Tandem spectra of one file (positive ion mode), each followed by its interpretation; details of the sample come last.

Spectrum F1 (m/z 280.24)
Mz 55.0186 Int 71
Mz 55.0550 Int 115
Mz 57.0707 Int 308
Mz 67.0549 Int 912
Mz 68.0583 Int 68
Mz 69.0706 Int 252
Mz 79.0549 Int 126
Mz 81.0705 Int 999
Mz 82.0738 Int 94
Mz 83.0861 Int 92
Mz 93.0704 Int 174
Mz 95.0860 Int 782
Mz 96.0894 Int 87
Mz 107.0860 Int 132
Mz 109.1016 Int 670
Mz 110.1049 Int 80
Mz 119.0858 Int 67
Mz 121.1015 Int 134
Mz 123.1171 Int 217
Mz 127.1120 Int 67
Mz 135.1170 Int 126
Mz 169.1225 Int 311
Fragments with one fitting formula: 135.1170 C10H15+, 127.1120 C8H15O+, 123.1171 C9H15+, 119.0858 C9H11+, 109.1016 C8H13+, 107.0860 C8H11+, 95.0860 C7H11+, 93.0704 C7H9+, 83.0861 C6H11+, 81.0705 C6H9+, 79.0549 C6H7+, 69.0706 C5H9+, 67.0549 C5H7+, 57.0707 C4H9+, 55.0550 C4H7+, 55.0186 C3H3O+. No formula scored well. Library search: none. RT = 6.2 min

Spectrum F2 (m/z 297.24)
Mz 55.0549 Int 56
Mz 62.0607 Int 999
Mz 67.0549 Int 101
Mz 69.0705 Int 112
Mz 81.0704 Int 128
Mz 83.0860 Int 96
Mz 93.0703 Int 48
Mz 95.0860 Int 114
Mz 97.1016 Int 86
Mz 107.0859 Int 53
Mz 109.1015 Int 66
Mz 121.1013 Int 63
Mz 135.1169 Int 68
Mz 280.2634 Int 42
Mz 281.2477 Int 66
Fragments with one fitting formula: 97.1016 C7H13+, 95.0860 C7H11+, 83.0860 C6H11+, 81.0704 C6H9+, 69.0705 C5H9+, 67.0549 C5H7+, 62.0607 C2H8NO+, 55.0549 C4H7+. No formula scored well. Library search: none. RT = 6.3 min

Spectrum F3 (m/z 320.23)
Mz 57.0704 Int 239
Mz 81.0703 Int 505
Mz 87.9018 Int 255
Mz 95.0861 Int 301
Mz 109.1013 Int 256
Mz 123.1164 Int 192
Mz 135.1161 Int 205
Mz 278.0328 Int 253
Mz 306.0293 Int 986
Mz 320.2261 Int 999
Fragments with one fitting formula: 123.1164 C9H15+, 109.1013 C8H13+, 95.0861 C7H11+, 81.0703 C6H9+, 57.0704 C4H9+. No formula scored well. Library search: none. RT = 6.3 min

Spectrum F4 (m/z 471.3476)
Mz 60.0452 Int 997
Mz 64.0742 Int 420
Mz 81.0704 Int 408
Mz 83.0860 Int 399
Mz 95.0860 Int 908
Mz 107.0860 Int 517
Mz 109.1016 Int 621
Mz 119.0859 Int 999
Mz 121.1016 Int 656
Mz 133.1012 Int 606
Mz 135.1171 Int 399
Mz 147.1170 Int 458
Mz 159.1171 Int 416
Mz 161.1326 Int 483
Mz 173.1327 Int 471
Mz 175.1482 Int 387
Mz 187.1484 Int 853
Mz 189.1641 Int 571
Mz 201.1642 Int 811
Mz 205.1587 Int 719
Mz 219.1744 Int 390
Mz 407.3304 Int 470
Fragments with one fitting formula: 173.1327 C13H17+, 161.1326 C12H17+, 159.1171 C12H15+, 147.1170 C11H15+, 135.1171 C10H15+, 133.1012 C10H13+, 119.0859 C9H11+, 109.1016 C8H13+, 107.0860 C8H11+, 95.0860 C7H11+, 83.0860 C6H11+, 81.0704 C6H9+, 60.0452 C2H6NO+. No formula scored well. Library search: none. RT = 6.2 min

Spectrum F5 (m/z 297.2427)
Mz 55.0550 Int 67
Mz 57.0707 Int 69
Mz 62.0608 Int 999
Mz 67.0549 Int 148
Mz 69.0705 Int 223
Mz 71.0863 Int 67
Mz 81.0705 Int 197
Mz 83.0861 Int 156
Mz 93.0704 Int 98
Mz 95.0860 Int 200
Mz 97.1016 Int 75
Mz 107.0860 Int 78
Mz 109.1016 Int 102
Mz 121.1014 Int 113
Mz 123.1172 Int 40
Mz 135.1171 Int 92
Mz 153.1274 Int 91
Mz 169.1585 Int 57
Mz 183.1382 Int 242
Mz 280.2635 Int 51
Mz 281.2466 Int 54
Fragments with one fitting formula: 135.1171 C10H15+, 109.1016 C8H13+, 107.0860 C8H11+, 97.1016 C7H13+, 95.0860 C7H11+, 93.0704 C7H9+, 83.0861 C6H11+, 81.0705 C6H9+, 71.0863 C5H11+, 69.0705 C5H9+, 67.0549 C5H7+, 62.0608 C2H8NO+, 57.0707 C4H9+, 55.0550 C4H7+. No formula scored well. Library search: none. RT = 6.3 min

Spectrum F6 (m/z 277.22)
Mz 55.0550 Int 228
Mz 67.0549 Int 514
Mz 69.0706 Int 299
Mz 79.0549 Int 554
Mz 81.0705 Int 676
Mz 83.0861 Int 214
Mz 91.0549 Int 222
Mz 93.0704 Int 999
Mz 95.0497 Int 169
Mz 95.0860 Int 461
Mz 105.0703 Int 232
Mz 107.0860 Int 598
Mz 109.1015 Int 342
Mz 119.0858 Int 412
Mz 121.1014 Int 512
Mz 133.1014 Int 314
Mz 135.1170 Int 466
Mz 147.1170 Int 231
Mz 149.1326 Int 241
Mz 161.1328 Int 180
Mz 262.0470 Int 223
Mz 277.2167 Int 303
Fragments with one fitting formula: 69.0706 C5H9+, 67.0549 C5H7+, 55.0550 C4H7+. No formula scored well. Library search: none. RT = 6.2 min

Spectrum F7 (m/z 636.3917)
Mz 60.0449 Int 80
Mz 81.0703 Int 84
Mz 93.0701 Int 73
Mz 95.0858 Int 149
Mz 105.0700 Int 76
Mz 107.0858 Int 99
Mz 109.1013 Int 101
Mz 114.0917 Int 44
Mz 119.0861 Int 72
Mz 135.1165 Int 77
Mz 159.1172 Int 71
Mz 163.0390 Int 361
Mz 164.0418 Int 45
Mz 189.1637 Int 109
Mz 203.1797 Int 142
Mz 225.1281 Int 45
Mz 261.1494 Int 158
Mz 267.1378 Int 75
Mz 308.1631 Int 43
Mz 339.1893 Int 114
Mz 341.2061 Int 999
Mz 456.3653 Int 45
Fragments with one fitting formula: 159.1172 C12H15+, 135.1165 C10H15+, 119.0861 C9H11+, 109.1013 C8H13+, 107.0858 C8H11+, 105.0700 C8H9+, 95.0858 C7H11+, 93.0701 C7H9+, 81.0703 C6H9+, 60.0449 C2H6NO+. No formula scored well. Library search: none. RT = 6.3 min

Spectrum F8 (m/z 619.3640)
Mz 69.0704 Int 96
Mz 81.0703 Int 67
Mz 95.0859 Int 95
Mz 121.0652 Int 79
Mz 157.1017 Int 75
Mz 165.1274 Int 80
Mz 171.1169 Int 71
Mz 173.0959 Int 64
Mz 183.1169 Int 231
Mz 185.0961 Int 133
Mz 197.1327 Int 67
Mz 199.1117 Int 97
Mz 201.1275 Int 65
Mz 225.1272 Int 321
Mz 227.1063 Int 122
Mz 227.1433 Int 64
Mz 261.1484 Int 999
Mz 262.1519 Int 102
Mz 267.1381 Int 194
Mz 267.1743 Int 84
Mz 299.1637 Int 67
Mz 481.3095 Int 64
Fragments with one fitting formula: 171.1169 C13H15+, 157.1017 C12H13+, 121.0652 C8H9O+, 95.0859 C7H11+, 81.0703 C6H9+, 69.0704 C5H9+. No formula scored well. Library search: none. RT = 6.3 min

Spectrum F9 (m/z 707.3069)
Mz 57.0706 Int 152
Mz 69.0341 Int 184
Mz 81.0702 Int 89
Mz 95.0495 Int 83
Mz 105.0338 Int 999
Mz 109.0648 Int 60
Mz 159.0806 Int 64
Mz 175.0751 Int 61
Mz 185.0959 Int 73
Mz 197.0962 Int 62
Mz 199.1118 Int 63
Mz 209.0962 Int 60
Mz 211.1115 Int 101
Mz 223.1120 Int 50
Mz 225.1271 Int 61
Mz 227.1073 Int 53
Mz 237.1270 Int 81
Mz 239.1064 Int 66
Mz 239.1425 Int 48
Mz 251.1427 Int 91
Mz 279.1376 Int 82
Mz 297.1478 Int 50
Fragments with one fitting formula: 95.0495 C6H7O+, 81.0702 C6H9+, 69.0341 C4H5O+, 57.0706 C4H9+. No formula scored well. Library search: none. RT = 6.5 min

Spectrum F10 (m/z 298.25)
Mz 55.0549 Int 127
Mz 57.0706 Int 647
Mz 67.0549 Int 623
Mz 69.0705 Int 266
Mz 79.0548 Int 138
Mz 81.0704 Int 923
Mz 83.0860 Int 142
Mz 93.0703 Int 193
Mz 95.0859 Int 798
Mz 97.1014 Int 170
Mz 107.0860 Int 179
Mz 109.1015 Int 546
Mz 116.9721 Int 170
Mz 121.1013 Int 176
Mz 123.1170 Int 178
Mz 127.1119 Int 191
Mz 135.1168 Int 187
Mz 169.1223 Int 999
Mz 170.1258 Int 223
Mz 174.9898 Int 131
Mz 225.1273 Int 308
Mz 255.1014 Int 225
Fragments with one fitting formula: 135.1168 C10H15+, 123.1170 C9H15+, 109.1015 C8H13+, 107.0860 C8H11+, 97.1014 C7H13+, 95.0859 C7H11+, 93.0703 C7H9+, 83.0860 C6H11+, 81.0704 C6H9+, 79.0548 C6H7+, 69.0705 C5H9+, 67.0549 C5H7+, 57.0706 C4H9+, 55.0549 C4H7+. No formula scored well. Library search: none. RT = 6.2 min

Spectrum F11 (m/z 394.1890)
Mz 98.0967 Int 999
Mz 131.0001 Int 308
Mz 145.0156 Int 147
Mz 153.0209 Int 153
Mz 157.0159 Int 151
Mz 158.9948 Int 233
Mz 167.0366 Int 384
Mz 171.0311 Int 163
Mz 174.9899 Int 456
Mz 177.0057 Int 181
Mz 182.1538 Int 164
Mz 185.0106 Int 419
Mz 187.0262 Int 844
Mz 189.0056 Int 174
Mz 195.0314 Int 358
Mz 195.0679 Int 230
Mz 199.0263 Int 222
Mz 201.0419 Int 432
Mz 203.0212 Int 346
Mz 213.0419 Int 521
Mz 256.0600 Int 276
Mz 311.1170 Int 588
Fragments with one fitting formula: 98.0967 C6H12N+. No formula scored well. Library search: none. RT = 6.5 min

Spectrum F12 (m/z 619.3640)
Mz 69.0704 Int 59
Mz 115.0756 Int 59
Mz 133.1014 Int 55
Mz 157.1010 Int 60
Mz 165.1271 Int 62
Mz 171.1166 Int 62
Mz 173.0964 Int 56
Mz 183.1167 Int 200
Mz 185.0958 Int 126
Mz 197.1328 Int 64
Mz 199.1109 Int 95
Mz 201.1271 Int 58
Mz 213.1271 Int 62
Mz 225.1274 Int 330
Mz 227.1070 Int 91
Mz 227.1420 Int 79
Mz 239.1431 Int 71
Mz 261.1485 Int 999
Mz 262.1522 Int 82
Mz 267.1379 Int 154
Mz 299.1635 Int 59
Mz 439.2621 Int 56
Fragments with one fitting formula: 171.1166 C13H15+, 157.1010 C12H13+, 133.1014 C10H13+, 115.0756 C6H11O2+, 69.0704 C5H9+. No formula scored well. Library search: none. RT = 6.2 min

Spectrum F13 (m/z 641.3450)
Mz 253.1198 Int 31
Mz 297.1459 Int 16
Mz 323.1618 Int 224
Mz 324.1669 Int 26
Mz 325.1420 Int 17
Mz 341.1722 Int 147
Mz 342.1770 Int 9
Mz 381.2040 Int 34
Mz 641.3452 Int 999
No formula scored well. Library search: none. RT = 6.2 min

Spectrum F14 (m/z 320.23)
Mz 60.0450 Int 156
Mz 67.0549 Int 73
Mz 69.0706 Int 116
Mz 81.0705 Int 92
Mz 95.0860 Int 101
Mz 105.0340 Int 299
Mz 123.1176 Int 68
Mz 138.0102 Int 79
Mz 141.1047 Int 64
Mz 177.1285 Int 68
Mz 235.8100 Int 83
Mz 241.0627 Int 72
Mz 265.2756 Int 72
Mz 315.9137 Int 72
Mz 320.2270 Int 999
Tentative composition C20H31O3+. What was isolated is the M+1 isotope of that ion. RT = 6.4 min

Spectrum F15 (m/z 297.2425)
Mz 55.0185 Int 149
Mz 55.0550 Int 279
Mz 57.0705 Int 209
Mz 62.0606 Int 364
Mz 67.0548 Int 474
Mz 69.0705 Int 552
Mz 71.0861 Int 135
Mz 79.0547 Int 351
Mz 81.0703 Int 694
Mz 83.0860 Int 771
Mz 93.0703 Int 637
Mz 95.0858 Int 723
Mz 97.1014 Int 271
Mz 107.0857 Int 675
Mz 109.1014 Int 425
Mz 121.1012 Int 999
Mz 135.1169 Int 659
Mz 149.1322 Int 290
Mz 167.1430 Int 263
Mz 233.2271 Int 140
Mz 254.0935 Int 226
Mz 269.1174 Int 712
Fragments with one fitting formula: 149.1322 C11H17+, 135.1169 C10H15+, 109.1014 C8H13+, 107.0857 C8H11+, 97.1014 C7H13+, 95.0858 C7H11+, 93.0703 C7H9+, 83.0860 C6H11+, 81.0703 C6H9+, 79.0547 C6H7+, 71.0861 C5H11+, 69.0705 C5H9+, 67.0548 C5H7+, 62.0606 C2H8NO+, 57.0705 C4H9+, 55.0550 C4H7+, 55.0185 C3H3O+. No formula scored well. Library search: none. RT = 6.5 min

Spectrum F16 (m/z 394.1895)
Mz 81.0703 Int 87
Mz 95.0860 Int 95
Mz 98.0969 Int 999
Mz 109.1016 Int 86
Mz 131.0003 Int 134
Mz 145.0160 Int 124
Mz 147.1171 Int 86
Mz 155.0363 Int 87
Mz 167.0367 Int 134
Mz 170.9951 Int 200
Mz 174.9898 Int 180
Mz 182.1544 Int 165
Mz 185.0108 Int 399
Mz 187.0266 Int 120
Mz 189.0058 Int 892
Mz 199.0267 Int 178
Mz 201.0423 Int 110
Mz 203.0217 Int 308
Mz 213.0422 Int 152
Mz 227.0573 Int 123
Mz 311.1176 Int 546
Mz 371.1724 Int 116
Reads as metal adduct ion. RT = 6.3 min

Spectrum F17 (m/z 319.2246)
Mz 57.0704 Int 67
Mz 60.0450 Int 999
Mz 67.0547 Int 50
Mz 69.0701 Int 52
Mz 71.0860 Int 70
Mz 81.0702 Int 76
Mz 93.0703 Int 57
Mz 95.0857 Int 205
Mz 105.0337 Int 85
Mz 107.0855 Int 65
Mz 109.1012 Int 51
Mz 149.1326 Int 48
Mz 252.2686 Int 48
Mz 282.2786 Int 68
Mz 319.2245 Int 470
Fragments with one fitting formula: 109.1012 C8H13+, 107.0855 C8H11+, 95.0857 C7H11+, 93.0703 C7H9+, 81.0702 C6H9+, 71.0860 C5H11+, 69.0701 C5H9+, 67.0547 C5H7+, 60.0450 C2H6NO+, 57.0704 C4H9+. No formula scored well. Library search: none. RT = 6.4 min

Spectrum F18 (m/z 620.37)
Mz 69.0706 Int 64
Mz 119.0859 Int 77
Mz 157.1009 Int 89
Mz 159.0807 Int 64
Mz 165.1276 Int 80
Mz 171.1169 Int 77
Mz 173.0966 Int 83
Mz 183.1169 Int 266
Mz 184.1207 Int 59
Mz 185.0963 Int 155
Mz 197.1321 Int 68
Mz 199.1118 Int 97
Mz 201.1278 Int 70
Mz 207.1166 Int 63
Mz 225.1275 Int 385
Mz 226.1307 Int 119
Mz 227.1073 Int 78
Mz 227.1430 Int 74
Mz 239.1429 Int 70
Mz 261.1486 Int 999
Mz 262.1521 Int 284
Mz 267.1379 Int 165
Fragments with one fitting formula: 171.1169 C13H15+, 157.1009 C12H13+, 119.0859 C9H11+, 69.0706 C5H9+. No formula scored well. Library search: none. RT = 6.2 min

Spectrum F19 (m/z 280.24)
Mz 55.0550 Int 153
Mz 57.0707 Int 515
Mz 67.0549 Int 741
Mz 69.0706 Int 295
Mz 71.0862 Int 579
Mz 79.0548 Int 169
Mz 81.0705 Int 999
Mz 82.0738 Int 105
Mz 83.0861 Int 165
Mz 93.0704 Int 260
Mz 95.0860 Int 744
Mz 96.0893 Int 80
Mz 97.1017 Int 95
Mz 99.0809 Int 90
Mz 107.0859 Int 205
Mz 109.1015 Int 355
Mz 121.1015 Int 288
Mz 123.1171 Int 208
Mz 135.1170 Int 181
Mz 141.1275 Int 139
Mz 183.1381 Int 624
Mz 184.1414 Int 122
Fragments with one fitting formula: 135.1170 C10H15+, 123.1171 C9H15+, 109.1015 C8H13+, 107.0859 C8H11+, 99.0809 C6H11O+, 97.1017 C7H13+, 95.0860 C7H11+, 93.0704 C7H9+, 83.0861 C6H11+, 81.0705 C6H9+, 79.0548 C6H7+, 71.0862 C5H11+, 69.0706 C5H9+, 67.0549 C5H7+, 57.0707 C4H9+, 55.0550 C4H7+. No formula scored well. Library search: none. RT = 6.3 min

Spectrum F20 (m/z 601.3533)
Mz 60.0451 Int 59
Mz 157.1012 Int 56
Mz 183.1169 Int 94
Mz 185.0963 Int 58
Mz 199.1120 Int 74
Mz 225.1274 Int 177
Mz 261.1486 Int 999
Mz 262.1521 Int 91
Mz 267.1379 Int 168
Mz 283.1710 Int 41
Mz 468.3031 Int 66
Fragments with one fitting formula: 157.1012 C12H13+, 60.0451 C2H6NO+. No formula scored well. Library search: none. RT = 6.2 min

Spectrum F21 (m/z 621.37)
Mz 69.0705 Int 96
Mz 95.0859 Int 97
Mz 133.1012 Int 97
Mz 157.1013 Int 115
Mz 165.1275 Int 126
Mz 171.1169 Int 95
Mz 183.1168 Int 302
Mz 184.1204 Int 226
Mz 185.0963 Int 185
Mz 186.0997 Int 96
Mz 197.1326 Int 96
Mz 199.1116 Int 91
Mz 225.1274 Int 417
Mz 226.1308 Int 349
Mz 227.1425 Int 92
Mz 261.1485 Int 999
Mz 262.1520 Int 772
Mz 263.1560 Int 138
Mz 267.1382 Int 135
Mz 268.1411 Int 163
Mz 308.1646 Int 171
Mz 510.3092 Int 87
Fragments with one fitting formula: 171.1169 C13H15+, 157.1013 C12H13+, 133.1012 C10H13+, 95.0859 C7H11+, 69.0705 C5H9+. No formula scored well. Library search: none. RT = 6.2 min

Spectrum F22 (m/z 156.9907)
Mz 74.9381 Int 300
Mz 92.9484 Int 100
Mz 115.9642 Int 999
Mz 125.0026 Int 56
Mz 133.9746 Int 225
Reads as inorganic or metal-containing ion. RT = 6.4 min

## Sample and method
Organism or sample type: Euphorbiaceae
Mass spectrometer: Q-Exactive Plus
Preparation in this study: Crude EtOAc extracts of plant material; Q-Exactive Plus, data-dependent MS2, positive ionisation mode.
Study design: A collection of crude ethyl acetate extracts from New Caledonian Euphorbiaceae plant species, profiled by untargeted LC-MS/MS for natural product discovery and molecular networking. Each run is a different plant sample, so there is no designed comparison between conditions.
Material: plant crude extract
Extract: ethyl acetate
Setting: New Caledonia
Method: Q-Exactive Plus, ddMS2, positive mode
Title: New Caledonian Euphorbiaceae part1
